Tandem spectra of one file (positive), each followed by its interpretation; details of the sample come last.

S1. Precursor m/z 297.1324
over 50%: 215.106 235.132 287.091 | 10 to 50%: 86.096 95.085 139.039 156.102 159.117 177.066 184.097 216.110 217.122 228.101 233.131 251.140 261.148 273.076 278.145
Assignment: Small ions: 159.117 C12H15+, 156.102 C8H14NO2+, 139.039 C7H7O3+, 95.085 C7H11+, 86.096 C5H12N+. Commonly read as 86.096 (leucine or isoleucine immonium), though other structures fit. tR 237 s.

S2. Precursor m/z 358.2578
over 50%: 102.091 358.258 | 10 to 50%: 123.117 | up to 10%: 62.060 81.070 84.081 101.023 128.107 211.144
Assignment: Best ion formula, uncertain: C19H36NO5+. Estimated probability 0.61. tR 233 s.
Possible structures for C19H35NO5 [M+H]+ (probability): CCCCOC(=O)CCC(=O)OC1CC(C)(C)N(CCO)C(C)(C)C1 (in silico), p=0.12; none of these, p=0.88
Fragment ions: 62.060 C2H8NO+; 81.070 C6H9+; 101.023 C4H5O3+; 102.091 C5H12NO+; 123.117 C9H15+; 128.107 C7H14NO+; 358.258 C19H36NO5+ (precursor)

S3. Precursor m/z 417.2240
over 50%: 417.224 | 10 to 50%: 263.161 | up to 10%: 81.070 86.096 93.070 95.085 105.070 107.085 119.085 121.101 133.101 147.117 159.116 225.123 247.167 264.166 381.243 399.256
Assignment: Small ions: 159.116 C12H15+, 147.117 C11H15+, 133.101 C10H13+, 121.101 C9H13+, 119.085 C9H11+, 107.085 C8H11+, 105.070 C8H9+, 95.085 C7H11+, 93.070 C7H9+, 86.096 C5H12N+, 81.070 C6H9+. Commonly read as 86.096 (leucine or isoleucine immonium), though other structures fit. tR 235 s.

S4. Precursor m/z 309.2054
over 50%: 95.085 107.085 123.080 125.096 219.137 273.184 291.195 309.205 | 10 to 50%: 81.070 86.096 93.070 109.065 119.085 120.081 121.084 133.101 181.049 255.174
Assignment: Neutral losses: H2O to 291.195, 2 H2O to 273.184, 3 H2O to 255.174. Small ions: 133.101 C10H13+, 125.096 C8H13O+, 123.080 C8H11O+, 120.081 C8H10N+, 119.085 C9H11+, 109.065 C7H9O+, 107.085 C8H11+, 95.085 C7H11+, 93.070 C7H9+, 86.096 C5H12N+, 81.070 C6H9+. Commonly read as 120.081 (phenylalanine immonium), 86.096 (leucine or isoleucine immonium), though other structures fit. tR 234 s.

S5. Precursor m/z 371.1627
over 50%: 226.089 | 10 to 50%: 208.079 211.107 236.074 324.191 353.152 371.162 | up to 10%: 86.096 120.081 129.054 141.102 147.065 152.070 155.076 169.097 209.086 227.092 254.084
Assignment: Formula candidates: C17H27N2O5S+ 0.77. If right, neutral C17H26N2O5S, [M+H]+. If C17H27N2O5S+: main product ions: 353.152 C17H25N2O4S+, 254.084 C12H16NO3S+, 236.074 C12H14NO2S+, 226.089 C11H16NO2S+, 211.107 C10H15N2O3+, 208.079 C11H14NOS+, 169.097 C8H13N2O2+, 152.070 C8H10NO2+, 147.065 C6H11O4+, 141.102 C7H13N2O+, 129.054 C6H9O3+, 120.081 C8H10N+, 86.096 C5H12N+. Neutral losses: H2O to 353.152. tR 234 s.

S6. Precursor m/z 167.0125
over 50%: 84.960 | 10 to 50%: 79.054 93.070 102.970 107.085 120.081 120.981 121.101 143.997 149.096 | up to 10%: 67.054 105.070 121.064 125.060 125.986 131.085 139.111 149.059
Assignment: Probably not a sample metabolite as such: calcium adduct ion, CaC5H7N2O2+. A better scan would help confirm this. Estimated probability 0.74. tR 235 s.

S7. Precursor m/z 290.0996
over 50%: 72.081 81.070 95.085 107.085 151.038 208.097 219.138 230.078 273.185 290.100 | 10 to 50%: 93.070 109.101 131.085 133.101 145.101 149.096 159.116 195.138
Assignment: Best ion formula, uncertain: C13H17NNaO5+. A better scan would help confirm this. Estimated probability 0.83. tR 235 s.
Fragment ions: 72.081 C4H10N+; 81.070 C6H9+; 93.070 C7H9+ (C6H8NNaO5 lost); 95.085 C7H11+ (C6H6NNaO5 lost); 107.085 C8H11+ (C5H6NNaO5 lost); 109.101 C8H13+ (C5H4NNaO5 lost); 131.085 C10H11+ (C3H6NNaO5 lost); 133.101 C10H13+ (C3H4NNaO5 lost); 145.101 C11H13+ (C2H4NNaO5 lost); 149.096 C10H13O+ (C3H4NNaO4 lost); 151.038 C8H7O3+ (C5H10NNaO2 lost); 159.116 C12H15+ (CH2NNaO5 lost); 208.097 C11H14NO3+ (C2H3NaO2 lost); 230.078 C11H13NNaO3+ (C2H4O2 lost); 290.100 C13H17NNaO5+ (precursor)

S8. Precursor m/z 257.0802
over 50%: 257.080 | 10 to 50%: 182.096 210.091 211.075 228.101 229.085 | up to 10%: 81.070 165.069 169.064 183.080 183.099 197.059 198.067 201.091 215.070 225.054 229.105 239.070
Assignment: Composition C15H13O4+; not identified further. tR 235 s.

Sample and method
Organism or sample type: Alternaria
Instrument: Q Exactive
Study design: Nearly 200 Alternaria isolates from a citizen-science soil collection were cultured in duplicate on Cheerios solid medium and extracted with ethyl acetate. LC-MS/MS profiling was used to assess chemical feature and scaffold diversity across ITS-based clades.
Material: fungal culture extract
Method: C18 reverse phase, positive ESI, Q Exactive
Extract: ethyl acetate
Time: 3 weeks
Study: Chemical and Genetic Fungal Diversity
Keywords: LCMS, ALTERNARIA
Accession: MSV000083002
